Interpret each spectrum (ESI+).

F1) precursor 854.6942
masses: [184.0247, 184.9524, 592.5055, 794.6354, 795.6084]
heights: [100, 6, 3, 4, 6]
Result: Tentative composition C50H97NO7P+. A better scan would help confirm this. Observed at 1439 s.

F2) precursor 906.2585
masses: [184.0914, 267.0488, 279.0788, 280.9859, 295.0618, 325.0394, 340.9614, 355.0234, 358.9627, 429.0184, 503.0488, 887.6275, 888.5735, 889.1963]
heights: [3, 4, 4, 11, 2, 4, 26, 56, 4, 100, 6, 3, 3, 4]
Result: Likely siloxane background ion. A better scan would help confirm this. Estimated probability 0.93. Observed at 1443 s.

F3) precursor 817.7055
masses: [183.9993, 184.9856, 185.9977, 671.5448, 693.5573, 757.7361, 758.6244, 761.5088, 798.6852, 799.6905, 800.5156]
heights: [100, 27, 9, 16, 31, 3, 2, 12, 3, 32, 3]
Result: Tentative composition C47H96N2O6P+. What was isolated is the M+2 isotope of that ion. Observed at 1444 s.

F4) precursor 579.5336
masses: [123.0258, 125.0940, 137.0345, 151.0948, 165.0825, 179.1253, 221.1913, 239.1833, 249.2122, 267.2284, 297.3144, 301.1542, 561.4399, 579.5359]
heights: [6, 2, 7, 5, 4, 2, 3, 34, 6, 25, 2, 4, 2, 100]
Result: Composition C37H71O4+; not identified further. A better scan would help confirm this. Observed at 1447 s.

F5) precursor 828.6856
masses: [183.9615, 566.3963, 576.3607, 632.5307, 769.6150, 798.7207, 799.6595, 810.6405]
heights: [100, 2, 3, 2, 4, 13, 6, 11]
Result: Tentative composition C48H95NO7P+. A better scan would help confirm this. Some main peaks are unassigned, so the spectrum may be mixed. Observed at 1449 s.

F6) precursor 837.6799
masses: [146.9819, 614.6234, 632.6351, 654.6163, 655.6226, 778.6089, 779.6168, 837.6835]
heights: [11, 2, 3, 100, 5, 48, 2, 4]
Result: Likely the lipid SM 42:1;O2 (C47H95N2O6P, [M+Na]+). Estimated probability 0.83. Observed at 1450 s.
Fragment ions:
  146.9819 = C2H5NaO4P+
  778.6089 = C44H86NNaO6P+ (loss of C3H9N)
  837.6835 = C47H95N2NaO6P+ precursor

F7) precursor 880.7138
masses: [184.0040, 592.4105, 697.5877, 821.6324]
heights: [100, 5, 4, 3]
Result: Tentative composition C52H99NO7P+. A better scan would help confirm this. Observed at 1456 s.

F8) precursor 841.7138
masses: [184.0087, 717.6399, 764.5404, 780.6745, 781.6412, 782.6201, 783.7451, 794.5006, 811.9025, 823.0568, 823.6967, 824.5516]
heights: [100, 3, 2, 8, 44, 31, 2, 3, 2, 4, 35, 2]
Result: Tentative composition C49H98N2O6P+. A better scan would help confirm this. Observed at 1459 s.

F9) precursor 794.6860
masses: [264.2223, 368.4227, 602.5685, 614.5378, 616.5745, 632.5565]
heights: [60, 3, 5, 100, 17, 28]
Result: Composition C48H92NO7+; not identified further. A better scan would help confirm this. Observed at 1464 s.

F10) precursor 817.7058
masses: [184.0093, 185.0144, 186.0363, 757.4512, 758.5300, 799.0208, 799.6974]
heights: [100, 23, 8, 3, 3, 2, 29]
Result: Tentative composition C47H96N2O6P+. What was isolated is the M+2 isotope of that ion. Observed at 1464 s.

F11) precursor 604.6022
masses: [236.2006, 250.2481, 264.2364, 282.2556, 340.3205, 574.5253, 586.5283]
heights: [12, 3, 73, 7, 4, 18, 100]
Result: Composition C40H78NO2+; not identified further. A better scan would help confirm this. Some main peaks are unassigned, so the spectrum may be mixed. Observed at 1467 s.

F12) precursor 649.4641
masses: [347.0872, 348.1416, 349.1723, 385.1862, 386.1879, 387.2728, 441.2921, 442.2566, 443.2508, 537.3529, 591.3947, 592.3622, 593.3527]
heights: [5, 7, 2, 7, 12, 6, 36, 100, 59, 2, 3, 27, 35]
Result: Composition C42H64O3P+; not identified further. What was isolated is the M+2 isotope of that ion. Observed at 1471 s.

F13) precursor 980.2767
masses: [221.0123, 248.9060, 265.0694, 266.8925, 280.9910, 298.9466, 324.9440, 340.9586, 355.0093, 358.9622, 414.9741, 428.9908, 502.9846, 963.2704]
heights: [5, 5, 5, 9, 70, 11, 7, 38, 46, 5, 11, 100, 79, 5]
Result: C45H51NNaO22+; most likely C45H51NO22 as [M+Na]+. No structure assigned. A better scan would help confirm this. Estimated probability 0.78. Observed at 1472 s.
Fragment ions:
  280.9910 = C9H6NaO9+
  340.9586 = C6H6NaO15+
  414.9741 = C12H8NaO15+
  428.9908 = C13H10NaO15+

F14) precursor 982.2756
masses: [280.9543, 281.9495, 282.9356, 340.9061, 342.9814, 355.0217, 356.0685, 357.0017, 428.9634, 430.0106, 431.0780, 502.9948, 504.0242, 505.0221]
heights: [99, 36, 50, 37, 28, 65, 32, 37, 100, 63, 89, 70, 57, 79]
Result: Tentative composition C43H52NO25+. A better scan would help confirm this. Estimated probability 0.63. Observed at 1473 s.
Fragment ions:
  356.0685 = C22H12O5+•
  428.9634 = C7H9O21+
  430.0106 = C11H12NO17+
  502.9948 = C17H11O18+
  504.0242 = C17H14NO17+

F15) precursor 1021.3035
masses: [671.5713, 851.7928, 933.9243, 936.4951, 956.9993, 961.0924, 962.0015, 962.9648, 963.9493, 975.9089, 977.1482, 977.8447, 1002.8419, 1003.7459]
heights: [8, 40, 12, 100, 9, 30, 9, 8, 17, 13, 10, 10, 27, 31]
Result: Tentative composition C47H54N2NaO22+. This ion alone may not settle the call. Observed at 1475 s.

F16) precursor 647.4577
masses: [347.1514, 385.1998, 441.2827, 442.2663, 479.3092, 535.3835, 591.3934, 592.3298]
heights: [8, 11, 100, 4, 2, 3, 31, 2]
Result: Tentative composition C42H64O3P+. A better scan would help confirm this. Observed at 1477 s.

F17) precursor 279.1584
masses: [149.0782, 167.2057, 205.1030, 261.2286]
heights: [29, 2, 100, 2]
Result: Composition C16H23O4+; not identified further. A better scan would help confirm this. Observed at 1478 s.

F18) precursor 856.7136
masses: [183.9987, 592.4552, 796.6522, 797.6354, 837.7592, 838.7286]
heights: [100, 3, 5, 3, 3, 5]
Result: Tentative composition C50H99NO7P+. A better scan would help confirm this. Observed at 1480 s.

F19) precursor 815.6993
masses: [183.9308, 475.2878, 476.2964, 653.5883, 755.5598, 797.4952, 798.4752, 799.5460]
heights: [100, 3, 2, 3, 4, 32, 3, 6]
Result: Tentative composition C47H96N2O6P+. Some main peaks are unassigned, so the spectrum may be mixed. Observed at 1481 s.

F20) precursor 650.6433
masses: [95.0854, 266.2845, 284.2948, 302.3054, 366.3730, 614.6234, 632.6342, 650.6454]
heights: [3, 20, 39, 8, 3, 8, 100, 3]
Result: Tentatively the lipid Cer 42:1;O2 (C42H83NO3, [M+H]+). Estimated probability 0.67. Observed at 1481 s.
Fragment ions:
  266.2845 = C18H36N+
  284.2948 = C18H38NO+
  302.3054 = C18H40NO2+
  614.6234 = C42H80NO+ (loss of 2 H2O)
  632.6342 = C42H82NO2+ (loss of H2O)
  650.6454 = C42H84NO3+ precursor

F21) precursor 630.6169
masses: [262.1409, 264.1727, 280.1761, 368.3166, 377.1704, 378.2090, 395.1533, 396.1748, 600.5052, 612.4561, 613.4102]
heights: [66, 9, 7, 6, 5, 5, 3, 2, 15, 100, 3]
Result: Composition C42H80NO2+; not identified further. A better scan would help confirm this. Some main peaks are unassigned, so the spectrum may be mixed. Observed at 1482 s.

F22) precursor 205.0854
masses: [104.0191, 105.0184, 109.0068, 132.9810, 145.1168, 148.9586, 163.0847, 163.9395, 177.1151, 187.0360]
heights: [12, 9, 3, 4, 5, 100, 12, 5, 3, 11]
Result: Tentative composition C12H13O3+. A better scan would help confirm this. Some main peaks are unassigned, so the spectrum may be mixed. Observed at 1484 s.

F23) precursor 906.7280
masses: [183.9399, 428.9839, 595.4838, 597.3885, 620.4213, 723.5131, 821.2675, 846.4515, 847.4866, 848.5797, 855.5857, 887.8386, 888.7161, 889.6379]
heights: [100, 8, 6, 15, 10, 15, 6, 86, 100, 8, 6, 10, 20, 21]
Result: Tentative composition C54H101NO7P+. A better scan would help confirm this. Observed at 1485 s.

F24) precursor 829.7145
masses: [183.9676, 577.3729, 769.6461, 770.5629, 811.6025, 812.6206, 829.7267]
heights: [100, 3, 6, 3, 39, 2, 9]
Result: Tentative composition C48H98N2O6P+. Observed at 1488 s.

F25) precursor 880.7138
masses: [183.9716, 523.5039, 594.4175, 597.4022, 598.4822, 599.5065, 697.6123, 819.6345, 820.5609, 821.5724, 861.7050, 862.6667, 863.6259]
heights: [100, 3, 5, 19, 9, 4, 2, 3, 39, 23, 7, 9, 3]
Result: Composition C52H99NO7P+; not identified further. A better scan would help confirm this. Some main peaks are unassigned, so the spectrum may be mixed. Observed at 1489 s.

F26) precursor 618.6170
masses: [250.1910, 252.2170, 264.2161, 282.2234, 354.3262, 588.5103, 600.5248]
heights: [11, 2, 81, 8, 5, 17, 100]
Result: Composition C41H80NO2+; not identified further. A better scan would help confirm this. Some main peaks are unassigned, so the spectrum may be mixed. Observed at 1490 s.

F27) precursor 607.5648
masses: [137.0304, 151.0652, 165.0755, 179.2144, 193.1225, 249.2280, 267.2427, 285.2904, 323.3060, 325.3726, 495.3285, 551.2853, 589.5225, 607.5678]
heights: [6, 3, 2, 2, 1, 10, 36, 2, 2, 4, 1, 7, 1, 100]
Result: Composition C39H75O4+; not identified further. A better scan would help confirm this. Observed at 1498 s.

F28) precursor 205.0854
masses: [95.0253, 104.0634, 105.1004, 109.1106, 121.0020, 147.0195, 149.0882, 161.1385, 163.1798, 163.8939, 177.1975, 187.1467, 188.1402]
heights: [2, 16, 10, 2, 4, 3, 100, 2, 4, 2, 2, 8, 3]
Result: Tentative composition C12H13O3+. A better scan would help confirm this. Some main peaks are unassigned, so the spectrum may be mixed. Observed at 1504 s.

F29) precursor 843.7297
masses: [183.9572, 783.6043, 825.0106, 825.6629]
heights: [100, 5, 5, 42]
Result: Composition C49H100N2O6P+; not identified further. A better scan would help confirm this. Observed at 1505 s.

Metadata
Sample origin: Homo sapiens
MS platform: LTQ Velos ETD
Run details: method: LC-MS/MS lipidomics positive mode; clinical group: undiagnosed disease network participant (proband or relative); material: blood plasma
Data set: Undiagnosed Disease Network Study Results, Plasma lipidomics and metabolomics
